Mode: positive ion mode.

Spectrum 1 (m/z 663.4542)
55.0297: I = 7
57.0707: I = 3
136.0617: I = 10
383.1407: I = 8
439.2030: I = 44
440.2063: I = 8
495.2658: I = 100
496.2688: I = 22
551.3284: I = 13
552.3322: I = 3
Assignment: [M+H]+ of C42H63O4P, probably Tris(2,4-di-tert-butylphenyl)phosphate, CC(C)(C)c1ccc(OP(=O)(Oc2ccc(C(C)(C)C)cc2C(C)(C)C)Oc2ccc(C(C)(C)C)cc2C(C)(C)C)c(C(C)(C)C)c1. Class: Organic phosphoric acids and derivatives. Confidence 0.81. Elutes at 649 s.
Structure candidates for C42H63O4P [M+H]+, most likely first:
  81% Tris(2,4-di-tert-butylphenyl)phosphate, CC(C)(C)c1ccc(OP(=O)(Oc2ccc(C(C)(C)C)cc2C(C)(C)C)Oc2ccc(C(C)(C)C)cc2C(C)(C)C)c(C(C)(C)C)c1
  19% something else
Peak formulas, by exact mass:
  551.3284 C34H48O4P+ loss of C8H16
  495.2658 C30H40O4P+ loss of C12H24
  383.1407 C22H24O4P+

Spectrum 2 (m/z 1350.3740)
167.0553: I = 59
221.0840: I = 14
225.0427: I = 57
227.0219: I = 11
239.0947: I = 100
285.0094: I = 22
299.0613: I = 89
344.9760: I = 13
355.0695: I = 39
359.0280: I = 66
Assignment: Likely siloxane background ion. Confidence 0.95. Elutes at 649 s.

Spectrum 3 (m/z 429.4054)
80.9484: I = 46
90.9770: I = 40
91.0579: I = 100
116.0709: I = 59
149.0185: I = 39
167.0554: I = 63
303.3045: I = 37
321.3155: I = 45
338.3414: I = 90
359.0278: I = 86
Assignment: Likely siloxane background ion. This scan alone may not settle the call. Confidence 0.88. Elutes at 646 s.

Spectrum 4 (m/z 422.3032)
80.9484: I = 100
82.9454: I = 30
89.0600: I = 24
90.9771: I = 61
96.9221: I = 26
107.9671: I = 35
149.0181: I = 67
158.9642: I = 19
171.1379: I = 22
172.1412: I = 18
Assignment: Small ions: 89.0600 C4H9O2+. Often a marker: 89.0600 (polyethylene glycol unit); isomers are possible. Elutes at 650 s.

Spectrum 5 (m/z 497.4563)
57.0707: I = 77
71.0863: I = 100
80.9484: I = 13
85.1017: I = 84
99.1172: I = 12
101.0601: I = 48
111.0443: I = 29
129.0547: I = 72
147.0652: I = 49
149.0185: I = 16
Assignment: Small ions: 129.0547 C6H9O3+, 111.0443 C6H7O2+, 101.0601 C5H9O2+, 99.1172 C7H15+, 85.1017 C6H13+, 71.0863 C5H11+. Elutes at 653 s.

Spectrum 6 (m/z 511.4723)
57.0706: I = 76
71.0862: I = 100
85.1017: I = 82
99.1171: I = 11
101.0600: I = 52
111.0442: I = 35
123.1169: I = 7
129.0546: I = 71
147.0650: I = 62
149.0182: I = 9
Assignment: The ion is C32H63O4+. Class: Fatty Acyls. This scan alone may not settle the call. Confidence 0.95. Elutes at 650 s.
Peak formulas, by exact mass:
  147.0650 C6H11O4+
  129.0546 C6H9O3+
  111.0442 C6H7O2+
  101.0600 C5H9O2+
  99.1171 C7H15+
  85.1017 C6H13+
  71.0862 C5H11+
  57.0706 C4H9+

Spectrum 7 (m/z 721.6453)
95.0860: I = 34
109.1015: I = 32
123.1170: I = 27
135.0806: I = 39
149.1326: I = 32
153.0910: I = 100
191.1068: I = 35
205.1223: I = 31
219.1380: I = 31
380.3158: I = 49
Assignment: Candidate ion formulas, none certain: C44H85N2O5+ 0.71. If C44H85N2O5+: peaks explained: 380.3158 C23H42NO3+, 219.1380 C14H19O2+, 205.1223 C13H17O2+, 191.1068 C12H15O2+, 153.0910 C9H13O2+, 149.1326 C11H17+, 135.0806 C9H11O+, 109.1015 C8H13+, 95.0860 C7H11+. Elutes at 655 s.

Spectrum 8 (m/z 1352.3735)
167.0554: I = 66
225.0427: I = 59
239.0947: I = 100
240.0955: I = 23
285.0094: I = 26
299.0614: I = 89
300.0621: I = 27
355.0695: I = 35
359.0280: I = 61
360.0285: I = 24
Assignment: Likely siloxane background ion. Confidence 0.95. Elutes at 647 s.

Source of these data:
Source: Mus musculus
Mass spectrometer: Q Exactive Plus
Material: cells
Strain: Neuro-2a
Treatment: acetamiprid
Title: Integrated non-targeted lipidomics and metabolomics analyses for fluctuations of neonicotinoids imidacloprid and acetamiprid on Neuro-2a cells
